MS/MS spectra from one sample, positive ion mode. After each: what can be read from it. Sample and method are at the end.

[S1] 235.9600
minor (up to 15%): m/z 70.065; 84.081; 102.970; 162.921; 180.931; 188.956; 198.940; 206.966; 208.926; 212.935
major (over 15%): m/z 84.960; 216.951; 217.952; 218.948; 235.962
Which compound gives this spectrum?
Reads as inorganic or metal-containing ion. RT = 14 s

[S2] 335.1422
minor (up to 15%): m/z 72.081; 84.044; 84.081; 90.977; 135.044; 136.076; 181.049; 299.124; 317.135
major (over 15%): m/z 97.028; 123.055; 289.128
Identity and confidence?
By mass alone: 84.081 C5H10N+, 72.081 C4H10N+. Tentative formulas, best first: C11H24N2NaO8+ 0.13. RT = 19 s

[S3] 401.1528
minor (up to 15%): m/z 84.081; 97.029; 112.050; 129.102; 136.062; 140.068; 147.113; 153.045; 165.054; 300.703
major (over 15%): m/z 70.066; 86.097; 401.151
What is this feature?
By mass alone: 112.050 C4H6N3O+, 86.097 C5H12N+, 84.081 C5H10N+, 70.066 C4H8N+. Often a marker: 86.097 (leucine or isoleucine immonium), 84.081 (lysine or pipecolate immonium), 70.066 (proline immonium); isomers are possible. RT = 24 s

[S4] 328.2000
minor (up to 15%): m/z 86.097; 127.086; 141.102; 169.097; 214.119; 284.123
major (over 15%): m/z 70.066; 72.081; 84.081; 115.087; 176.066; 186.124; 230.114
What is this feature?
By mass alone: 115.087 C5H11N2O+, 86.097 C5H12N+, 84.081 C5H10N+, 72.081 C4H10N+, 70.066 C4H8N+. Often a marker: 84.081 (lysine or pipecolate immonium), 70.066 (proline immonium); isomers are possible. RT = 25 s

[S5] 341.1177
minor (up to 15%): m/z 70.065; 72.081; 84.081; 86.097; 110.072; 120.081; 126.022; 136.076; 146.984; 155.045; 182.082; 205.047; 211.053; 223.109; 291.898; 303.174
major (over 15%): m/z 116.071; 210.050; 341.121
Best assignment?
By mass alone: 155.045 C6H7N2O3+, 120.081 C8H10N+, 116.071 C5H10NO2+, 86.097 C5H12N+, 84.081 C5H10N+, 72.081 C4H10N+, 70.065 C4H8N+. Often a marker: 120.081 (phenylalanine immonium), 84.081 (lysine or pipecolate immonium), 70.065 (proline immonium); isomers are possible. RT = 32 s

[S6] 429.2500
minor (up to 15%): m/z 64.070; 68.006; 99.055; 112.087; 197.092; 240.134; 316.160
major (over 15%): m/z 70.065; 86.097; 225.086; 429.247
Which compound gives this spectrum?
By mass alone: 86.097 C5H12N+, 70.065 C4H8N+. Often a marker: 86.097 (leucine or isoleucine immonium), 70.065 (proline immonium); isomers are possible. Tentative formulas, best first: C23H33N4O4+ 0.14. RT = 65 s

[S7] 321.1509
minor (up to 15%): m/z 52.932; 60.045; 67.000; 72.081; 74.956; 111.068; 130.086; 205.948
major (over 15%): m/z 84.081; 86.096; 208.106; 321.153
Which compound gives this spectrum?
By mass alone: 86.096 C5H12N+, 84.081 C5H10N+, 72.081 C4H10N+, 60.045 C2H6NO+. Often a marker: 86.096 (leucine or isoleucine immonium), 84.081 (lysine or pipecolate immonium); isomers are possible. RT = 74 s

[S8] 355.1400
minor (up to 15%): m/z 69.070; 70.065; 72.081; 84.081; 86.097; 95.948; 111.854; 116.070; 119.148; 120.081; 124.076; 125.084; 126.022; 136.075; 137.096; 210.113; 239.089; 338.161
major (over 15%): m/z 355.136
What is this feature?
By mass alone: 120.081 C8H10N+, 116.070 C5H10NO2+, 86.097 C5H12N+, 84.081 C5H10N+, 72.081 C4H10N+, 70.065 C4H8N+, 69.070 C5H9+. Often a marker: 120.081 (phenylalanine immonium), 86.097 (leucine or isoleucine immonium), 84.081 (lysine or pipecolate immonium); isomers are possible. Tentative formulas, best first: C18H19N4O4+ 0.33. RT = 155 s

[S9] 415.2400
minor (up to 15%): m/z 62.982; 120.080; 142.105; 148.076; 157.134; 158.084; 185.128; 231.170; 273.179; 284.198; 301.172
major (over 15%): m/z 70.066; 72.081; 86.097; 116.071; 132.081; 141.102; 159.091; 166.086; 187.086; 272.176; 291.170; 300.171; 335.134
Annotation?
By mass alone: 159.091 C10H11N2+, 132.081 C9H10N+, 120.080 C8H10N+, 116.071 C5H10NO2+, 86.097 C5H12N+, 72.081 C4H10N+, 70.066 C4H8N+. Often a marker: 159.091 (tryptophan immonium), 86.097 (leucine or isoleucine immonium), 70.066 (proline immonium); isomers are possible. Tentative formulas, best first: C19H32N6NaO3+ 0.20. RT = 156 s

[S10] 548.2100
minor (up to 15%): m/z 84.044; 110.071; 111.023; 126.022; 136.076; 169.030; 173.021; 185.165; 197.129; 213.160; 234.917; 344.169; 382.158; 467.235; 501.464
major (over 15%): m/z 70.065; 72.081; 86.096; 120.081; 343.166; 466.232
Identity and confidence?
By mass alone: 120.081 C8H10N+, 86.096 C5H12N+, 84.044 C4H6NO+, 72.081 C4H10N+, 70.065 C4H8N+. Often a marker: 120.081 (phenylalanine immonium), 86.096 (leucine or isoleucine immonium), 70.065 (proline immonium); isomers are possible. RT = 171 s

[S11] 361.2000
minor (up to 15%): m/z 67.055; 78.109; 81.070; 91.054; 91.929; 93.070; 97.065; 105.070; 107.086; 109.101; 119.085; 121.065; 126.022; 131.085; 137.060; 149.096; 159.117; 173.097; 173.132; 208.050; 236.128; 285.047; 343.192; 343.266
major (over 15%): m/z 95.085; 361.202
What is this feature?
Tentatively Cortisone, CC12CCC(=O)C=C1CCC1C2C(=O)CC2(C)C1CCC2(O)C(=O)CO (C21H28O5, [M+H]+). RT = 203 s.
Assigned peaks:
361.202 C21H29O5+ precursor
343.192 C21H27O4+ (H2O lost)
173.132 C13H17+
173.097 C12H13O+
159.117 C12H15+
149.096 C10H13O+
137.060 C8H9O2+
131.085 C10H11+
121.065 C8H9O+
119.085 C9H11+
109.101 C8H13+
107.086 C8H11+
105.070 C8H9+
97.065 C6H9O+
95.085 C7H11+
93.070 C7H9+
91.054 C7H7+
81.070 C6H9+
67.055 C5H7+
Chance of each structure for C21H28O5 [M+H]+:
Cortisone, CC12CCC(=O)C=C1CCC1C2C(=O)CC2(C)C1CCC2(O)C(=O)CO 0.65
aldosterone hemiacetal, CC12CCC(=O)C=C1CCC1C2C2CC3(C(O)O2)C(C(=O)CO)CCC13 0.12
CC12CC(=O)C(=O)C=C1CCC1C2CCC2(C)C1CCC2(O)C(=O)CO 0.05
CC12CC(C(=O)O)C(=O)C=C1CCC1C2CCC2(C)C(C(=O)O)CCC12 0.04
none of these 0.14

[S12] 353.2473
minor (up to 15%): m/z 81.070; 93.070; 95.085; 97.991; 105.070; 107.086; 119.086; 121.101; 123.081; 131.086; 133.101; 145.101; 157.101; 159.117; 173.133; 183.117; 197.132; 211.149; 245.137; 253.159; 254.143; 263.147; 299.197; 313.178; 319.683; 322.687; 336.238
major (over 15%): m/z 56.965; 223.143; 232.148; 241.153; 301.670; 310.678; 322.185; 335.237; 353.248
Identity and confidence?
Composition C24H33O2+; not identified further. A better scan would help confirm this. RT = 217 s

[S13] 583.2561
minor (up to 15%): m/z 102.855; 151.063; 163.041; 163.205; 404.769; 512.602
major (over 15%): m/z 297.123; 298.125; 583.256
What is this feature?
Tentative composition C33H35N4O6+. RT = 261 s.
Assigned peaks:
583.256 C33H35N4O6+ precursor
297.123 C17H17N2O3+

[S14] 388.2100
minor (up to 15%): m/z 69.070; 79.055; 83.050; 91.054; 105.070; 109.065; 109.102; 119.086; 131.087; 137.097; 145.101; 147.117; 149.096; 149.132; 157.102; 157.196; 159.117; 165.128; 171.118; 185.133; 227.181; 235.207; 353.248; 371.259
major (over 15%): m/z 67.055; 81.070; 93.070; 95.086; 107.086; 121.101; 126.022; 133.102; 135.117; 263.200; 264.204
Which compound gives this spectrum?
By mass alone: 159.117 C12H15+, 147.117 C11H15+, 145.101 C11H13+, 137.097 C9H13O+, 135.117 C10H15+, 133.102 C10H13+, 121.101 C9H13+, 119.086 C9H11+, 109.102 C8H13+, 107.086 C8H11+, 105.070 C8H9+, 95.086 C7H11+, 93.070 C7H9+, 81.070 C6H9+, 69.070 C5H9+, 67.055 C5H7+. RT = 263 s

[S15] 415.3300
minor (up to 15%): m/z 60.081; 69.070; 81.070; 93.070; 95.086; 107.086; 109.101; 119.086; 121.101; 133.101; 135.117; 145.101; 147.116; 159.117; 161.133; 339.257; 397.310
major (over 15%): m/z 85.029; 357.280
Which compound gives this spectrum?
By mass alone: 161.133 C12H17+, 147.116 C11H15+, 135.117 C10H15+, 121.101 C9H13+, 109.101 C8H13+, 95.086 C7H11+, 93.070 C7H9+, 85.029 C4H5O2+, 81.070 C6H9+, 60.081 C3H10N+. Often a marker: 85.029 (the acylcarnitine marker); isomers are possible. Tentative formulas, best first: C26H43N2O2+ 0.31. RT = 274 s

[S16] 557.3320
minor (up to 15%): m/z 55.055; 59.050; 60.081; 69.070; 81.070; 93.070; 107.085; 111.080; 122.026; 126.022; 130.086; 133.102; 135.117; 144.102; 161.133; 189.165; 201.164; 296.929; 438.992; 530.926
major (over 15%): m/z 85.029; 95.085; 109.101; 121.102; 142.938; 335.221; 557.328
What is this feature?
By mass alone: 161.133 C12H17+, 144.102 C7H14NO2+, 135.117 C10H15+, 133.102 C10H13+, 121.102 C9H13+, 109.101 C8H13+, 107.085 C8H11+, 95.085 C7H11+, 93.070 C7H9+, 85.029 C4H5O2+, 81.070 C6H9+, 69.070 C5H9+, 60.081 C3H10N+, 59.050 C3H7O+, 55.055 C4H7+. Often a marker: 85.029 (the acylcarnitine marker); isomers are possible. RT = 275 s

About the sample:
Sample origin: Mus musculus
MS platform: Q Exactive
Preparation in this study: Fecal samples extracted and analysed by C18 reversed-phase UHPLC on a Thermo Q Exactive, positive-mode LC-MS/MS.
Sample: time: before sleep disruption; latitude and longitude as deposited: 42.06 N, 87.67 W; medium: high-fat diet; material: feces; strain: C57BL/6N; method: C18 RP UHPLC, Q Exactive, positive mode; treatment: control (no sleep disruption)
Project: ONR MouseStudy
Tags: Sleep Disruption
